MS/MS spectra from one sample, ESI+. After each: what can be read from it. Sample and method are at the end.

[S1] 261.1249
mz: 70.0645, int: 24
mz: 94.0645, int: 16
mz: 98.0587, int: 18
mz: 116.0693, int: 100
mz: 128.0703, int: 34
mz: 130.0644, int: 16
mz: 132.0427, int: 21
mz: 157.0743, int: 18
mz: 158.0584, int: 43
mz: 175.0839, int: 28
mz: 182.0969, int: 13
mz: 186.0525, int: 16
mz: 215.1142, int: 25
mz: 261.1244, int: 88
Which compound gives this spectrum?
Ion formula probably C14H17N2O3+. This spectrum alone may not be enough to confirm it.
Ranked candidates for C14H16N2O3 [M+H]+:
  cyclo(tyrosyl-prolyl), O=C1NC(Cc2ccc(O)cc2)C(=O)N2CCCC12: 0.39
  other: 0.61
Annotated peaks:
  261.1244: C14H17N2O3+ precursor
  182.0969: C13H12N+
  130.0644: C9H8N+
  128.0703: C6H10NO2+
  116.0693: C5H10NO2+
  94.0645: C6H8N+
  70.0645: C4H8N+

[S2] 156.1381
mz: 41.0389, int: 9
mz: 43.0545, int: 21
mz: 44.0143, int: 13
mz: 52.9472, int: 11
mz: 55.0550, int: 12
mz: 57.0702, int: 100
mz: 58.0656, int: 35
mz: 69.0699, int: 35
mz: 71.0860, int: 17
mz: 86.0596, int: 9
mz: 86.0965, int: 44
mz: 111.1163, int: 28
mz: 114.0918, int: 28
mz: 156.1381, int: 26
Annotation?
Likely the lipid FA 9:1 amide (C9H17NO, [M+H]+).
Annotated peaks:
  156.1381: C9H18NO+ precursor
  114.0918: C6H12NO+
  111.1163: C8H15+
  86.0965: C5H12N+
  86.0596: C4H8NO+
  71.0860: C5H11+
  69.0699: C5H9+
  58.0656: C3H8N+
  57.0702: C4H9+
  55.0550: C4H7+
  43.0545: C3H7+
  41.0389: C3H5+

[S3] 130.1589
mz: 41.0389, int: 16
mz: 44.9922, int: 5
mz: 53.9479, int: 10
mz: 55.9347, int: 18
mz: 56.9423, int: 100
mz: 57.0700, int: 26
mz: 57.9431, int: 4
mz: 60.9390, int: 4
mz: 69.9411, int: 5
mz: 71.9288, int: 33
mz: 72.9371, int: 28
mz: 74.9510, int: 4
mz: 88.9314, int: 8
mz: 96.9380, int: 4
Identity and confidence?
Composition C8H20N+; not identified further. May be an in-source fragment. Much of the strong signal is not assigned to this ion.

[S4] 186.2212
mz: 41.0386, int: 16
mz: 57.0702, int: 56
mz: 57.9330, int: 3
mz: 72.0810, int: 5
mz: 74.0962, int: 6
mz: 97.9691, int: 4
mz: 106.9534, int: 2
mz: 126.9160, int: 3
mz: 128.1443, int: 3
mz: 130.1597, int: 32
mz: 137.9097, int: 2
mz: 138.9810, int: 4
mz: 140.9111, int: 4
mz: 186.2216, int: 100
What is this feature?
Ion formula probably C12H28N+. This spectrum alone may not be enough to confirm it.
Annotated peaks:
  186.2216: C12H28N+ precursor
  74.0962: C4H12N+
  72.0810: C4H10N+
  57.0702: C4H9+
  41.0386: C3H5+

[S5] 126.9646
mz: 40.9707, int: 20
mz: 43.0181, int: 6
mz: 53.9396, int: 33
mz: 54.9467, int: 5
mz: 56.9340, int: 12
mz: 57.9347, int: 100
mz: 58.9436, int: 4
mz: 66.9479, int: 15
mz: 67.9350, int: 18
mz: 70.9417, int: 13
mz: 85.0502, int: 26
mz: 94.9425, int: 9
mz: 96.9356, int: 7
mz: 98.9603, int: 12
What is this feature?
Likely inorganic or metal-containing ion.

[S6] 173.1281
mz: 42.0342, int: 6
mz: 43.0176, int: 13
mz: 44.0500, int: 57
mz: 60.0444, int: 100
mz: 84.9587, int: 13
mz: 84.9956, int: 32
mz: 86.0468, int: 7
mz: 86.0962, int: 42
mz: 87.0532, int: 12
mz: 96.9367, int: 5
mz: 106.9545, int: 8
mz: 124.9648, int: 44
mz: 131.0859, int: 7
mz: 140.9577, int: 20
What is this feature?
Ion C8H17N2O2+, likely [M+H]+ of C8H16N2O2; structure open.
Annotated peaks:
  86.0962: C5H12N+
  60.0444: C2H6NO+
  44.0500: C2H6N+
  43.0176: C2H3O+
  42.0342: C2H4N+

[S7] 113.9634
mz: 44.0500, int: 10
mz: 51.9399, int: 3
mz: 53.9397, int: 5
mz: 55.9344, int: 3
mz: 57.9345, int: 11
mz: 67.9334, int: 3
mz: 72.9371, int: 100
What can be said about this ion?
Likely inorganic or metal-containing ion.

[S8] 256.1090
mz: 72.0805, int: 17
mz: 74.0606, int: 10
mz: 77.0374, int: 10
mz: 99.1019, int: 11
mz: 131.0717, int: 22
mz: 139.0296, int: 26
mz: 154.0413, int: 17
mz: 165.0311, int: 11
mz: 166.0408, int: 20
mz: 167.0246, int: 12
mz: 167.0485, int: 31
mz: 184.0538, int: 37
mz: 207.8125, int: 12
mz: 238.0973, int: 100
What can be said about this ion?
Tentatively Radafaxine, CC1NC(C)(C)COC1(O)c1cccc(Cl)c1 (C13H18ClNO2, [M+H]+).
Ranked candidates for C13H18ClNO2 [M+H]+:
  Radafaxine, CC1NC(C)(C)COC1(O)c1cccc(Cl)c1: 0.60
  hydroxybupropion, CC(NC(C)(C)CO)C(=O)c1cccc(Cl)c1: 0.16
  2-(4-chlorophenyl)-3,5,5-trimethylmorpholin-2-ol, CC1NC(C)(C)COC1(O)c1ccc(Cl)cc1: 0.11
  other: 0.13
Annotated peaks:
  238.0973: C13H17ClNO+
  167.0485: C9H10ClN+•
  167.0246: C9H8ClO+
  166.0408: C9H9ClN+
  154.0413: C8H9ClN+
  139.0296: C8H8Cl+
  131.0717: C9H9N+•
  77.0374: C6H5+
  74.0606: C3H8NO+
  72.0805: C4H10N+

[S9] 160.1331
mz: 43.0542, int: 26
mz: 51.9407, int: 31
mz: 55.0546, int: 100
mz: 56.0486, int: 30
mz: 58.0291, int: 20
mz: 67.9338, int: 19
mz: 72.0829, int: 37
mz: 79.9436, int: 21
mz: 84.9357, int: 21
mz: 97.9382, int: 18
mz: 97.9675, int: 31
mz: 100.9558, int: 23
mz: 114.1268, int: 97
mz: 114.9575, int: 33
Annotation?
Composition C8H18NO2+; not identified further.

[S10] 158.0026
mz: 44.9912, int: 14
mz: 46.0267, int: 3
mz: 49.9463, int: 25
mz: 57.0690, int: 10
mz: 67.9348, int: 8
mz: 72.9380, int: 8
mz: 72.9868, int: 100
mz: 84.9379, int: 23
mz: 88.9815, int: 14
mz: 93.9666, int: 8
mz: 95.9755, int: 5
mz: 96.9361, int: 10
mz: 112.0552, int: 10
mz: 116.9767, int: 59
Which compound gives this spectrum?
Likely inorganic or metal-containing ion.

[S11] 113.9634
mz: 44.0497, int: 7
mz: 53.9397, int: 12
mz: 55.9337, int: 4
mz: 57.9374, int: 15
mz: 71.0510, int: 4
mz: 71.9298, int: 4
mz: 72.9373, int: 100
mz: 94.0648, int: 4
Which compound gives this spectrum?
Likely inorganic or metal-containing ion.

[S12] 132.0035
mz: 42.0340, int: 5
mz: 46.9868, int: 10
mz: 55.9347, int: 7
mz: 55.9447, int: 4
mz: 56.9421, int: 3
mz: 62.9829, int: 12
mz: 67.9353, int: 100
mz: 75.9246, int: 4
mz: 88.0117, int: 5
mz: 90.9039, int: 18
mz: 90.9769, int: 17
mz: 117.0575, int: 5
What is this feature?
Likely inorganic or metal-containing ion.

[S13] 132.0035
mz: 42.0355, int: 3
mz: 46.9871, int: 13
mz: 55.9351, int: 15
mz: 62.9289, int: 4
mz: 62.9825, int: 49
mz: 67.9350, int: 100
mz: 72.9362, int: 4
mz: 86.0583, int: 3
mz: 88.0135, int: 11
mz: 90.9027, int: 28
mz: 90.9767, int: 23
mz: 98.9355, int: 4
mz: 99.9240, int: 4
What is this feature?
Likely inorganic or metal-containing ion.

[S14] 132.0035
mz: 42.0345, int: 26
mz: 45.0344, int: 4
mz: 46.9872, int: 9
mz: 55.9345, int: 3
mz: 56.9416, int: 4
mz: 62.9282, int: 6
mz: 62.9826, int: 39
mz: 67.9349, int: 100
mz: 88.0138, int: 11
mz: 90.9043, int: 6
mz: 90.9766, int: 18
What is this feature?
Likely inorganic or metal-containing ion.

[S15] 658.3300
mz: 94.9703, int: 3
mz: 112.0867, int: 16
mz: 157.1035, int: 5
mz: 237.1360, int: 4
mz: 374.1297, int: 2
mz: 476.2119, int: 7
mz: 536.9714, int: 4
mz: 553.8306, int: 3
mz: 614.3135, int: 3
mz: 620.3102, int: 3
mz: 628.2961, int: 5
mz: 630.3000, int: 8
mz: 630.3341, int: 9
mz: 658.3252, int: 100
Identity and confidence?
Mass differences fit CO to 630.3341, C2H4 to 630.3000.

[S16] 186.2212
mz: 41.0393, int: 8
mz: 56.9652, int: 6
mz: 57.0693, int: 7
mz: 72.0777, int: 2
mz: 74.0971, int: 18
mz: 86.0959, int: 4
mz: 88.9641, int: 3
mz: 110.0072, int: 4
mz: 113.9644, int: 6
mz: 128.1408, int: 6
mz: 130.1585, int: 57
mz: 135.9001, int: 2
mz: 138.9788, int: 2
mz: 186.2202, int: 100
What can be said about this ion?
Ion formula probably C12H28N+. This spectrum alone may not be enough to confirm it.
Annotated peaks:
  186.2202: C12H28N+ precursor
  130.1585: C8H20N+
  86.0959: C5H12N+
  74.0971: C4H12N+
  57.0693: C4H9+
  41.0393: C3H5+

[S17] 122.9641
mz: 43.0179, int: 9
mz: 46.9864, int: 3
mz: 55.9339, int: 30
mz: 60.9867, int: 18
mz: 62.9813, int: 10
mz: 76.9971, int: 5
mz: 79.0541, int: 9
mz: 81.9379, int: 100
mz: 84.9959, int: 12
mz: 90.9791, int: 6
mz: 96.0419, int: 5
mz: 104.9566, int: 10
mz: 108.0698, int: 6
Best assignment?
Likely inorganic or metal-containing ion.

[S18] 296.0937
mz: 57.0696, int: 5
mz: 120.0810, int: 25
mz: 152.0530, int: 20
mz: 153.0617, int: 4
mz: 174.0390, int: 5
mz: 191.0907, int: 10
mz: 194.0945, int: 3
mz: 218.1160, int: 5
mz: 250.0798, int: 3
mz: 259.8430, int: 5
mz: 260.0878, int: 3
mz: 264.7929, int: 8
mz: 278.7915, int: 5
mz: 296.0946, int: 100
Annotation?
By mass alone: 120.0810 C8H10N+, 57.0696 C4H9+. Possible markers: 120.0810 (phenylalanine immonium).

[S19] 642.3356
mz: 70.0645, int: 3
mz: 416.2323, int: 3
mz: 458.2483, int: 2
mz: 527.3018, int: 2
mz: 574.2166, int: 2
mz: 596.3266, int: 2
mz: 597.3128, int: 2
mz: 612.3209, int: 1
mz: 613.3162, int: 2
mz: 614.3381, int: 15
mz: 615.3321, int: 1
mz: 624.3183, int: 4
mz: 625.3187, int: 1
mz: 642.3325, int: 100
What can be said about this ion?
Mass differences fit CO to 614.3381, CH3NO to 597.3128, CH2O2 to 596.3266. By mass alone: 70.0645 C4H8N+. Possible markers: 70.0645 (proline immonium).

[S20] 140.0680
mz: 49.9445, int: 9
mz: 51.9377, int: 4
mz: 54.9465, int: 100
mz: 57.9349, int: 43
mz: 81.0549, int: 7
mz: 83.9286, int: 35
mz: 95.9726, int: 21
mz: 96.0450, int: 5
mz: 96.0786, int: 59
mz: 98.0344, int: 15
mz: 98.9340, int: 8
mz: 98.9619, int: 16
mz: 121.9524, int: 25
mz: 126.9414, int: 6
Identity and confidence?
Ion formula probably C5H11NNaO2+. This spectrum alone may not be enough to confirm it. Much of the strong signal is not assigned to this ion.

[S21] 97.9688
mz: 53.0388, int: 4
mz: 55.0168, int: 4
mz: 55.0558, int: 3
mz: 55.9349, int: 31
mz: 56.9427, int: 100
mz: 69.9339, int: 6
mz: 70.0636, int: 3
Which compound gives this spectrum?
Likely inorganic or metal-containing ion.

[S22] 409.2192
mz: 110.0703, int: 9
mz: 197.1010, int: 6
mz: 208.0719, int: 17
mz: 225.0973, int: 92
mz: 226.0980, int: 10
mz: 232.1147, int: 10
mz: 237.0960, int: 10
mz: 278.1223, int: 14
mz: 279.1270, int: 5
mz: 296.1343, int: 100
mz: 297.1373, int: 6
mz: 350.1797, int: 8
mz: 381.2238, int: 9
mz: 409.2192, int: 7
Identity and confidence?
Ion formula probably C18H29N6O5+.
Annotated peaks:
  409.2192: C18H29N6O5+ precursor
  381.2238: C17H29N6O4+
  350.1797: C16H24N5O4+
  296.1343: C12H18N5O4+
  278.1223: C12H16N5O3+
  225.0973: C9H13N4O3+
  208.0719: C9H10N3O3+
  110.0703: C5H8N3+

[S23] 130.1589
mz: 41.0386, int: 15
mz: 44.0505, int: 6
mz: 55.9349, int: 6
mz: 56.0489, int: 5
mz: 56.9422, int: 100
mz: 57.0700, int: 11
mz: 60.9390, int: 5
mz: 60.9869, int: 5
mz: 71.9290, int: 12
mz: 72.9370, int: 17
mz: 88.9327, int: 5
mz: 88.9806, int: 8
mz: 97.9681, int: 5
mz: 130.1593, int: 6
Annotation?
Composition C8H20N+; not identified further. May be an in-source fragment. Much of the strong signal is not assigned to this ion.

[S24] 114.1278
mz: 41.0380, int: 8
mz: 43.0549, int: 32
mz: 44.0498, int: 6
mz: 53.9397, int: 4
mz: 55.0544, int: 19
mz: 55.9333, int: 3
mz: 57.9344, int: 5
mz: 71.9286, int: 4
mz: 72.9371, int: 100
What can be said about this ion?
Composition C7H16N+; not identified further. Much of the strong signal is not assigned to this ion.

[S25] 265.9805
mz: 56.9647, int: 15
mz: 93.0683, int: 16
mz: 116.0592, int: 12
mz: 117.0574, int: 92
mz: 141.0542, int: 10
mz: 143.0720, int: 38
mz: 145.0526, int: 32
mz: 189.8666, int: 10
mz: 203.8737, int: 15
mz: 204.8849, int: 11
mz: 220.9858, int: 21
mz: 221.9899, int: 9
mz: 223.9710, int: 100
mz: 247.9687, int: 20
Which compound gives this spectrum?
Tentative formulas, best first: C11H9BrNO2+, score 0.79. Top candidate: [M+H]+ of C11H8BrNO2. Under C11H9BrNO2+: assigned ions: 247.9687 C11H7BrNO+, 223.9710 C9H7BrNO+. Mass differences fit H2O to 247.9687.

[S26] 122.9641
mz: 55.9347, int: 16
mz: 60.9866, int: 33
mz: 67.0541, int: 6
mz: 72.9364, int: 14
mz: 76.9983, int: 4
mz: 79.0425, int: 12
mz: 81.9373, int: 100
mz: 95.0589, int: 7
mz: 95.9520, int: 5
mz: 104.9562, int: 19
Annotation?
Likely inorganic or metal-containing ion.

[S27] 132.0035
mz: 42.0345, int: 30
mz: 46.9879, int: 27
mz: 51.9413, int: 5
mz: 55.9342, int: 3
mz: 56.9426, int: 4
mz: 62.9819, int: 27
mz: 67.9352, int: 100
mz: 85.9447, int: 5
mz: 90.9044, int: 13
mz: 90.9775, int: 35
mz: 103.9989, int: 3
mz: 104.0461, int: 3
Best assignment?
Likely inorganic or metal-containing ion.

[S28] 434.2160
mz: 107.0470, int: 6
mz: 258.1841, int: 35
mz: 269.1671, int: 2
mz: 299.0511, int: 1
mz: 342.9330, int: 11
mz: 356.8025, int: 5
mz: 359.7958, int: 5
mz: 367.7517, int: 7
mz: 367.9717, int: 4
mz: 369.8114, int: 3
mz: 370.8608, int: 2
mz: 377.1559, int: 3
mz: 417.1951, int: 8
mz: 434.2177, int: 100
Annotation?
[M+H]+ of C23H31NO7; a weak lead is dextrorphan O-glucuronide, CN1CCC23CCCCC2C1Cc1ccc(OC2OC(C(=O)O)C(O)C(O)C2O)cc13 or something close to it.

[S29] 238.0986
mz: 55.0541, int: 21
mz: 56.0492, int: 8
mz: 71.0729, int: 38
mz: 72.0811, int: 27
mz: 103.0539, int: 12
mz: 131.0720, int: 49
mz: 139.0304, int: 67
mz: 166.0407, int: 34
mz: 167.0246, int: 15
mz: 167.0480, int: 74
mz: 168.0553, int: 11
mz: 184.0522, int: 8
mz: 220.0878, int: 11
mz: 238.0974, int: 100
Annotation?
Tentatively Radafaxine, CC1NC(C)(C)COC1(O)c1cccc(Cl)c1 (C13H18ClNO2, [M+H-H2O]+).
Ranked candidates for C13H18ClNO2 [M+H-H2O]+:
  Radafaxine, CC1NC(C)(C)COC1(O)c1cccc(Cl)c1: 0.65
  hydroxybupropion, CC(NC(C)(C)CO)C(=O)c1cccc(Cl)c1: 0.23
  other: 0.12
Annotated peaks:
  238.0974: C13H17ClNO+ precursor
  220.0878: C13H15ClN+
  184.0522: C9H11ClNO+
  167.0246: C9H8ClO+
  166.0407: C9H9ClN+
  139.0304: C8H8Cl+
  131.0720: C9H9N+•
  103.0539: C8H7+
  72.0811: C4H10N+
  56.0492: C3H6N+
  55.0541: C4H7+

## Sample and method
Sample origin: Homo sapiens
Instrument: 6545 Q-TOF LC/MS
Study: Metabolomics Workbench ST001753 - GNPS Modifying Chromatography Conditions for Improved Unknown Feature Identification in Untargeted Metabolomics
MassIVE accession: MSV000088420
